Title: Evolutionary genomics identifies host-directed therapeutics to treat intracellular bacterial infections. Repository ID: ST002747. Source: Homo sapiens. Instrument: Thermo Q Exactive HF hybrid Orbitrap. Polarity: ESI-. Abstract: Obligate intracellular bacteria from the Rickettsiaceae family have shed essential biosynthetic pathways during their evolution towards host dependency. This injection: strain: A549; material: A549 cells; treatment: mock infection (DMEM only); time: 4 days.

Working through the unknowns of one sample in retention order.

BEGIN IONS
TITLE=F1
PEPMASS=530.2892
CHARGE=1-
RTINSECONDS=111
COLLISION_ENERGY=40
78.9581 208 O3P-
140.0117 100 C2H7NO4P-
215.9055 72
242.0447 86 C13H8NO4-
301.7975 119
305.2486 999 C20H33O2-
308.1798 72
530.2956 94
END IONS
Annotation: Best ion formula, uncertain: C26H45NO8P-.

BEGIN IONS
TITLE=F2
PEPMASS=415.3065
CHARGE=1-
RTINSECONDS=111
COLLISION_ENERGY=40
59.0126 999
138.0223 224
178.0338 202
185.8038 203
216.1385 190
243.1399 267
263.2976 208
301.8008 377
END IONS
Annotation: Best ion formula, uncertain: C23H43O6-. This scan alone may not settle the call.

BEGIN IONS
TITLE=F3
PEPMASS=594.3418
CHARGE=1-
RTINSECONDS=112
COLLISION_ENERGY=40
87.0444 213 C4H7O2-
131.0343 210 C5H7O4-
281.2490 999 C18H33O2-
301.8009 514
534.3247 345
END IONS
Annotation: Tentatively the lipid PE 22:1 (C27H52NO8P, [M+HCOO]-).
